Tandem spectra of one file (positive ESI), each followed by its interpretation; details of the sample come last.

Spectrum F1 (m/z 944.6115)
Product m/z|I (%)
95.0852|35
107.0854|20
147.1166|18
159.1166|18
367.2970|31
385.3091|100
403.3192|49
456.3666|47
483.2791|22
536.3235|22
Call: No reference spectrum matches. No confident formula. Small ions: 147.1166 C11H15+, 107.0854 C8H11+, 95.0852 C7H11+. Observed at 6.2 min.

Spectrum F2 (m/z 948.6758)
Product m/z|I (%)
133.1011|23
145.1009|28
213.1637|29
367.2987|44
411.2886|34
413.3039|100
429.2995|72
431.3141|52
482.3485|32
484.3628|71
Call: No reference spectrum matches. No confident formula. Observed at 6.4 min.

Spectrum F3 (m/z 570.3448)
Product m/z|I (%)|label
81.0697|15|C6H9+
105.0694|14|C8H9+
126.0216|14|C2H8NO3S+
133.1015|14|
145.1009|19|
159.1165|19|
253.1941|29|C19H25+
335.2731|18|
391.2985|20|C28H39O+
516.3139|100|C30H46NO4S+
Call: Ion C30H52NO7S+, likely [M+H]+ of C30H51NO7S; structure open. Observed at 6.6 min.

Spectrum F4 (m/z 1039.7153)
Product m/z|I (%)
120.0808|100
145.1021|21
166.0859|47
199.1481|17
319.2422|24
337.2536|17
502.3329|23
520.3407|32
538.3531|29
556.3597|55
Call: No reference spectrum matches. No confident formula. Small ions: 120.0808 C8H10N+. Possible markers: 120.0808 (phenylalanine immonium). Observed at 6.5 min.

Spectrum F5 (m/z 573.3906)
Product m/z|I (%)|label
107.0854|14|C8H11+
120.0807|95|C8H10N+
159.1169|14|
166.0861|60|C9H12NO2+
209.1324|18|C16H17+
319.2413|14|C24H31+
337.2521|29|C24H33O+
502.3340|100|
520.3459|44|
538.3534|16|C33H48NO5+
Call: Ion C33H53N2O6+, likely [M+NH4]+ of C33H49NO6; structure open. Observed at 6.5 min.
Ranked candidates for C33H49NO6 [M+NH4]+: Phe-CA, CC(CCC(=O)NC(Cc1ccccc1)C(=O)O)C1CCC2C3C(O)CC4CC(O)CCC4(C)C3CC(O)C12C: 0.20; Phe-gMCA, CC(CCC(=O)NC(Cc1ccccc1)C(=O)O)C1CCC2C3C(O)C(O)C4CC(O)CCC4(C)C3CCC12C (in silico): 0.16; other: 0.64

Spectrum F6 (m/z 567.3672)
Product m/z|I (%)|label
86.0963|92|C5H12N+
132.1017|55|C6H14NO2+
319.2405|33|C16H35N2O2S+
337.2513|41|C16H37N2O3S+
381.3141|59|
399.3248|42|
468.3470|100|
470.3811|28|C27H52NO5+
486.3578|59|
504.3677|35|
Call: Ion formula C27H55N2O8S+; adduct and structure open. This ion alone may not settle the call. Observed at 6.4 min.

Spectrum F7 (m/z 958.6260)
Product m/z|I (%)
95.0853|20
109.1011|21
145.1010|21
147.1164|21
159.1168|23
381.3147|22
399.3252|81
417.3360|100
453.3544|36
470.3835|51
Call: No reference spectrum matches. No confident formula. Small ions: 147.1164 C11H15+, 109.1011 C8H13+, 95.0853 C7H11+. Observed at 6.3 min.

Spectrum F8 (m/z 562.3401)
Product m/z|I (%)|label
81.0701|26|C6H9+
95.0855|18|C7H11+
121.1014|19|
123.1171|21|C9H15+
393.3140|55|
411.3246|100|
429.3358|38|
464.3731|23|C28H50NO4+
473.2702|19|C28H41O4S+
482.3834|35|C28H52NO5+
Call: Tentative composition C28H52NO8S+. Likely class: Steroids and steroid derivatives. Observed at 6.7 min.

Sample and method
Organism: Mus musculus
Mass spectrometer: Q Exactive
Extract: 70% methanol
Material: gallbladder
Genotype: Baat knockout
Data set: BAAT knockout mouse metabolome
